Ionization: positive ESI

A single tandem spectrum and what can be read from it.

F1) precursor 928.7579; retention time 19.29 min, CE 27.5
67.054 0.77 C5H7+
79.054 0.36 C6H7+
81.070 1.00 C6H9+
93.070 0.64 C7H9+
95.085 0.89 C7H11+
97.101 0.40 C7H13+
107.085 0.55 C8H11+
109.101 0.64 C8H13+
121.101 0.36 C9H13+
125.096 0.50 C8H13O+
275.200 0.39 C18H27O2+
601.514 0.44
Interpretation: Best ion formula, uncertain: C57H102NO8+.
